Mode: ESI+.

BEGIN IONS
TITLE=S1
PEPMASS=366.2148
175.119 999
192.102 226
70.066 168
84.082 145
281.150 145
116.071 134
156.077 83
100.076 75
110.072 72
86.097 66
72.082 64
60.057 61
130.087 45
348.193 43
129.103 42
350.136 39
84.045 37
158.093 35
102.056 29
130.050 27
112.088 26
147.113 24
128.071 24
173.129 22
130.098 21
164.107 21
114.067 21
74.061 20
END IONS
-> Low-mass fragments fit 156.077 C6H10N3O2+, 116.071 C5H10NO2+, 100.076 C5H10NO+, 86.097 C5H12N+, 84.082 C5H10N+, 72.082 C4H10N+, 70.066 C4H8N+. Formula candidates: C17H28N5O4+, score 0.09. Eluted at 482 s.

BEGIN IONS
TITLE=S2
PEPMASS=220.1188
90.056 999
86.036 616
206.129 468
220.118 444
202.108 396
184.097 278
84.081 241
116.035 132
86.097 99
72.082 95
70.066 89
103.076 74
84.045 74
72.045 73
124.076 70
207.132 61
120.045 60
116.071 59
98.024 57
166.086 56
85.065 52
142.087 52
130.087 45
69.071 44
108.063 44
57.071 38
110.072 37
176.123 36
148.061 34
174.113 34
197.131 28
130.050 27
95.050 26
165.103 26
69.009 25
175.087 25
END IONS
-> Likely pantothenic acid, CC(C)(CO)C(O)C(=O)NCCC(=O)O (C9H17NO5, [M+H]+). Estimated probability 0.78. Eluted at 484 s.
Ranked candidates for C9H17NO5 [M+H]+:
pantothenic acid, CC(C)(CO)C(O)C(=O)NCCC(=O)O: 78%
none of these: 22%
Assigned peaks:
220.118 = C9H18NO5+ (precursor)
202.108 = C9H16NO4+ loss of H2O
184.097 = C9H14NO3+ loss of 2 H2O
166.086 = C9H12NO2+ loss of 3 H2O
142.087 = C7H12NO2+ loss of C2H6O3
130.087 = C6H12NO2+ loss of C3H6O3
124.076 = C7H10NO+ loss of C2H8O4
120.045 = C7H6NO+
116.071 = C5H10NO2+
116.035 = C4H6NO3+
103.076 = C5H11O2+
98.024 = C4H4NO2+
90.056 = C3H8NO2+
86.097 = C5H12N+
85.065 = C5H9O+
84.081 = C5H10N+
84.045 = C4H6NO+
72.082 = C4H10N+
72.045 = C3H6NO+
70.066 = C4H8N+
69.071 = C5H9+

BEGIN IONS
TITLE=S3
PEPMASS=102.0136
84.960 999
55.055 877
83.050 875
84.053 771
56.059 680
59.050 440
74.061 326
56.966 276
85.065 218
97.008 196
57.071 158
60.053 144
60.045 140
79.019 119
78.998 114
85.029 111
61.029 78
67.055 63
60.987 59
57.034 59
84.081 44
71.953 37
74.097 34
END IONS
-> Low-mass fragments fit 57.034 C3H5O+. Eluted at 475 s.

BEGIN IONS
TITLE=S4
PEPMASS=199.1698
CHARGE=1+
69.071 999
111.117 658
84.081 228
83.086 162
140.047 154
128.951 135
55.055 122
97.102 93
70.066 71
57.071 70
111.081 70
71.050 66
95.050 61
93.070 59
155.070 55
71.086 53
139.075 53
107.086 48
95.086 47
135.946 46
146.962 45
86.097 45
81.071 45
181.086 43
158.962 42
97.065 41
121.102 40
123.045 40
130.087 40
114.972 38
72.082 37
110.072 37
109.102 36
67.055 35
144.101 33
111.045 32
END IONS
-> Low-mass fragments fit 111.117 C8H15+, 97.102 C7H13+, 83.086 C6H11+, 71.086 C5H11+, 71.050 C4H7O+, 69.071 C5H9+, 57.071 C4H9+, 55.055 C4H7+. Eluted at 473 s.

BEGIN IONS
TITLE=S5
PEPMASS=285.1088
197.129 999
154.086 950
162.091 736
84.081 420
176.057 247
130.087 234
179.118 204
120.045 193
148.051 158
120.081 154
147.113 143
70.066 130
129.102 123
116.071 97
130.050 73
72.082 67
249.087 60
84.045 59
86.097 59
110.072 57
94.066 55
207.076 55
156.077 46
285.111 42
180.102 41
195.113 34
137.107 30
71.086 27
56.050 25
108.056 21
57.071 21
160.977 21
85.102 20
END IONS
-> Formula candidates: C12H17N2O6+, score 0.67. If right, neutral C12H16N2O6, [M+H]+. If C12H17N2O6+: peaks explained: 249.087 C12H13N2O4+, 207.076 C10H11N2O3+, 197.129 C10H17N2O2+, 180.102 C10H14NO2+, 179.118 C10H15N2O+, 176.057 C6H10NO5+, 162.091 C10H12NO+, 154.086 C8H12NO2+, 130.087 C6H12NO2+, 130.050 C5H8NO3+, 129.102 C6H13N2O+, 120.081 C8H10N+, 120.045 C7H6NO+, 116.071 C5H10NO2+, 94.066 C6H8N+, 86.097 C5H12N+, 84.081 C5H10N+, 84.045 C4H6NO+, 72.082 C4H10N+, 70.066 C4H8N+. Eluted at 473 s.

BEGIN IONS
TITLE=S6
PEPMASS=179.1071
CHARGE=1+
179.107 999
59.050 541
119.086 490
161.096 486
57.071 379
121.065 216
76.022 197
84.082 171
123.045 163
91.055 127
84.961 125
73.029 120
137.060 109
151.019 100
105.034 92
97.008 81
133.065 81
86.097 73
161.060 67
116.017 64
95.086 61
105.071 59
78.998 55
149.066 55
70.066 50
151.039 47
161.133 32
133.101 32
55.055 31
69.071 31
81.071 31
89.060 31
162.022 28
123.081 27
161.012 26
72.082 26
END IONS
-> Precursor loses H2O to 161.096, C3H6 to 137.060, C4H8 to 123.045, C2H4O2 to 119.086. Low-mass fragments fit 133.101 C10H13+, 119.086 C9H11+, 105.071 C8H9+, 95.086 C7H11+, 91.055 C7H7+, 86.097 C5H12N+, 84.082 C5H10N+, 81.071 C6H9+, 73.029 C3H5O2+, 70.066 C4H8N+, 69.071 C5H9+, 59.050 C3H7O+, 57.071 C4H9+, 55.055 C4H7+. Eluted at 474 s.

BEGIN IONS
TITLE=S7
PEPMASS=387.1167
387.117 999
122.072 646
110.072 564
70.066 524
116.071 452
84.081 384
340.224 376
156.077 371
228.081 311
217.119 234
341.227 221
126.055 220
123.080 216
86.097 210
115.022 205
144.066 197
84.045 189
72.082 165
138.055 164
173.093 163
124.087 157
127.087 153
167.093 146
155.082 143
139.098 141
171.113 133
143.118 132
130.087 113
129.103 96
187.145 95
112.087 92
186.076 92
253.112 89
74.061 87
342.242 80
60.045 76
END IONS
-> Low-mass fragments fit 173.093 C7H13N2O3+, 156.077 C6H10N3O2+, 144.066 C6H10NO3+, 139.098 C6H11N4+, 116.071 C5H10NO2+, 86.097 C5H12N+, 84.081 C5H10N+, 84.045 C4H6NO+, 74.061 C3H8NO+, 72.082 C4H10N+, 70.066 C4H8N+, 60.045 C2H6NO+. Eluted at 482 s.

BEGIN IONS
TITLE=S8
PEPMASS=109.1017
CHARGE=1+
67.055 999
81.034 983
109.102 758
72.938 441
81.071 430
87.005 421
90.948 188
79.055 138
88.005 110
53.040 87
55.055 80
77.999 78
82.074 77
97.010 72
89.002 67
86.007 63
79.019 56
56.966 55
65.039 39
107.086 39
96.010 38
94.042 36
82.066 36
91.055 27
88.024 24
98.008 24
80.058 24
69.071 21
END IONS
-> Composition C8H13+; not identified further. Eluted at 476 s.

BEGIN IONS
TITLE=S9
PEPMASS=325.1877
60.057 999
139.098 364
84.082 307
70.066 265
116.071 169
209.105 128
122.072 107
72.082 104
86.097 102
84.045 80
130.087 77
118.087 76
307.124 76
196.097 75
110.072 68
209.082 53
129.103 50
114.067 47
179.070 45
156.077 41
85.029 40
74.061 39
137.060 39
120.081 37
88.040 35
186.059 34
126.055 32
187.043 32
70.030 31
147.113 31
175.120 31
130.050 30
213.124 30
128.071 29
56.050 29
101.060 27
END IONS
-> Low-mass fragments fit 139.098 C6H11N4+, 130.087 C6H12NO2+, 118.087 C5H12NO2+, 116.071 C5H10NO2+, 86.097 C5H12N+, 84.082 C5H10N+, 84.045 C4H6NO+, 72.082 C4H10N+, 70.066 C4H8N+. Formula candidates: C15H25N4O4+, score 0.34. Eluted at 480 s.

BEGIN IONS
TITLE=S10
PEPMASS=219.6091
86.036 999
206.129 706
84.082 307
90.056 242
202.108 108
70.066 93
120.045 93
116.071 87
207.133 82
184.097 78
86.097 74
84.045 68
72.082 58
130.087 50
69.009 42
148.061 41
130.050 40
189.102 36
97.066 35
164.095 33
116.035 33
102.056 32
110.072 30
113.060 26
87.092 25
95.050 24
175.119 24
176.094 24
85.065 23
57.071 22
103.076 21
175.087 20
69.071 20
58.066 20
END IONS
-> No annotation. Eluted at 488 s.

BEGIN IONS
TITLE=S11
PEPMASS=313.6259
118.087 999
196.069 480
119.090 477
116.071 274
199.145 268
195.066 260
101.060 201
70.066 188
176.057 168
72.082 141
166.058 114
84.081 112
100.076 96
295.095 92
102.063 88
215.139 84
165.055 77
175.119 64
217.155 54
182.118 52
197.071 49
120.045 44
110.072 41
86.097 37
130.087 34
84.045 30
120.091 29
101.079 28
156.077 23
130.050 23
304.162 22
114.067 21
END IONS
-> Low-mass fragments fit 101.060 C5H9O2+, 100.076 C5H10NO+, 84.081 C5H10N+, 72.082 C4H10N+, 70.066 C4H8N+. Eluted at 476 s.

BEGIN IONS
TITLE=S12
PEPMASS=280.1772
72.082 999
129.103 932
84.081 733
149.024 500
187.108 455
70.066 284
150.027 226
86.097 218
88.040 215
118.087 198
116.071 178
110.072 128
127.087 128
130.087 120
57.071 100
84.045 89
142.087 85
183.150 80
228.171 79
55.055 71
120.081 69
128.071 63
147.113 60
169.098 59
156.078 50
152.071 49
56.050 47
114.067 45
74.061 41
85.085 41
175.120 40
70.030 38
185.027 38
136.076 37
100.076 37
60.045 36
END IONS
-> Low-mass fragments fit 147.113 C6H15N2O2+, 120.081 C8H10N+, 118.087 C5H12NO2+, 116.071 C5H10NO2+, 88.040 C3H6NO2+, 86.097 C5H12N+, 84.081 C5H10N+, 72.082 C4H10N+, 70.066 C4H8N+, 57.071 C4H9+, 55.055 C4H7+. Eluted at 483 s.

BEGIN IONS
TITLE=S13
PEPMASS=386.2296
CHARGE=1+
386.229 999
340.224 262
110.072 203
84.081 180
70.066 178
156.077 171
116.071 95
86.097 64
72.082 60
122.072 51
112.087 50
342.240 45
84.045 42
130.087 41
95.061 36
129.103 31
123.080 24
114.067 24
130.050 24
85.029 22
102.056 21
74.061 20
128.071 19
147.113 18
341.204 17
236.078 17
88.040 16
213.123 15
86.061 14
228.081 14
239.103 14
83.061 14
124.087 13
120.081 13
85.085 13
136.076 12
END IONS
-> Ion formula probably C18H32N3O6+. A better scan would help confirm this. Estimated probability 0.54. Eluted at 489 s.
Assigned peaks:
386.229 = C18H32N3O6+ (precursor)
342.240 = C17H32N3O4+ loss of CO2
340.224 = C17H30N3O4+ loss of CH2O2
239.103 = C11H15N2O4+
156.077 = C6H10N3O2+
147.113 = C6H15N2O2+
136.076 = C8H10NO+
130.087 = C6H12NO2+
130.050 = C5H8NO3+
129.103 = C6H13N2O+
128.071 = C6H10NO2+
124.087 = C6H10N3+
122.072 = C6H8N3+
120.081 = C8H10N+
116.071 = C5H10NO2+
114.067 = C4H8N3O+
112.087 = C5H10N3+
110.072 = C5H8N3+
102.056 = C4H8NO2+
95.061 = C5H7N2+
88.040 = C3H6NO2+
86.097 = C5H12N+
86.061 = C4H8NO+
85.029 = C4H5O2+
84.081 = C5H10N+
84.045 = C4H6NO+
83.061 = C4H7N2+
74.061 = C3H8NO+
72.082 = C4H10N+
70.066 = C4H8N+

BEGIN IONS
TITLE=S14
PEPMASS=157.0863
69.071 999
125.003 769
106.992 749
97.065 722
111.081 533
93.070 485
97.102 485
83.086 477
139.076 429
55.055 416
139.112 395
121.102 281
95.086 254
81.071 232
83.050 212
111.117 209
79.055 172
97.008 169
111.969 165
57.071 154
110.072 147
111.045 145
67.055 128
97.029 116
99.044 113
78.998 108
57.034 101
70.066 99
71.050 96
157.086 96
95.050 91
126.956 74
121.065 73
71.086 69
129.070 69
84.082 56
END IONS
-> C8H13O3+; most likely C8H12O3 as [M+H]+. No structure assigned. Estimated probability 0.82. Eluted at 487 s.
Assigned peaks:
157.086 = C8H13O3+ (precursor)
139.076 = C8H11O2+ loss of H2O
121.065 = C8H9O+ loss of 2 H2O
111.081 = C7H11O+ loss of CH2O2
111.045 = C6H7O2+ loss of C2H6O
99.044 = C5H7O2+ loss of C3H6O
97.065 = C6H9O+ loss of C2H4O2
97.029 = C5H5O2+ loss of C3H8O
95.086 = C7H11+ loss of CH2O3
95.050 = C6H7O+ loss of C2H6O2
93.070 = C7H9+ loss of CH2O2 + H2O
83.086 = C6H11+ loss of C2H2O3
83.050 = C5H7O+ loss of C3H6O2
81.071 = C6H9+ loss of C2H4O3
79.055 = C6H7+ loss of C2H6O3
71.086 = C5H11+ loss of C3H2O3
71.050 = C4H7O+ loss of C4H6O2
69.071 = C5H9+ loss of C3H4O3
67.055 = C5H7+ loss of C3H6O3
57.071 = C4H9+
57.034 = C3H5O+
55.055 = C4H7+

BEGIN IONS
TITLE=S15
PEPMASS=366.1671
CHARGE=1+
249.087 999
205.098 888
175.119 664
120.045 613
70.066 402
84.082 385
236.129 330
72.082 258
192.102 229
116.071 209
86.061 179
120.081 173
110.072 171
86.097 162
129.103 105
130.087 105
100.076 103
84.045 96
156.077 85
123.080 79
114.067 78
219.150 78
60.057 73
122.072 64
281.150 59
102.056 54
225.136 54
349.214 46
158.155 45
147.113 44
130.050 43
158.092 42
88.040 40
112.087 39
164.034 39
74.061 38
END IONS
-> Low-mass fragments fit 156.077 C6H10N3O2+, 120.081 C8H10N+, 116.071 C5H10NO2+, 102.056 C4H8NO2+, 100.076 C5H10NO+, 86.097 C5H12N+, 86.061 C4H8NO+, 84.082 C5H10N+, 84.045 C4H6NO+, 72.082 C4H10N+, 70.066 C4H8N+. Eluted at 487 s.

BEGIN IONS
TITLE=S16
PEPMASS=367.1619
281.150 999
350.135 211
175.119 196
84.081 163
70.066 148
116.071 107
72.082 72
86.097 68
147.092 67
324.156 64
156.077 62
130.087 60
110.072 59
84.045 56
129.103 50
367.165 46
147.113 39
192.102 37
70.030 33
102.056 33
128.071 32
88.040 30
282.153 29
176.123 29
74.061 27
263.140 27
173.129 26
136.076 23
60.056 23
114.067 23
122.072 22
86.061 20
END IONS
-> Ion formula probably C16H23N4O6+. Estimated probability 0.81. Eluted at 477 s.
Assigned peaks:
367.165 = C16H23N4O6+ (precursor)
350.135 = C16H20N3O6+ loss of NH3
324.156 = C15H22N3O5+ loss of HNCO
281.150 = C14H21N2O4+ loss of C2H2N2O2
175.119 = C6H15N4O2+
156.077 = C6H10N3O2+
147.092 = C9H11N2+
130.087 = C6H12NO2+
129.103 = C6H13N2O+
116.071 = C5H10NO2+
110.072 = C5H8N3+
86.097 = C5H12N+
84.081 = C5H10N+
84.045 = C4H6NO+
72.082 = C4H10N+
70.066 = C4H8N+

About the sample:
Organism or sample type: Mus musculus
Mass spectrometer: Q-Exactive
Preparation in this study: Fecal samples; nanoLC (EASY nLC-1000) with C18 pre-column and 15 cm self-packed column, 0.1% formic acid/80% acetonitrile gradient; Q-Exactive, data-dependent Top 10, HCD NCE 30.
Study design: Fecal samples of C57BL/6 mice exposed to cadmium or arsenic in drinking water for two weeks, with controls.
Sample metadata: time: 2 weeks exposure; medium: drinking water; method: nanoLC Q-Exactive positive DDA; strain: C57BL/6; material: feces
Project: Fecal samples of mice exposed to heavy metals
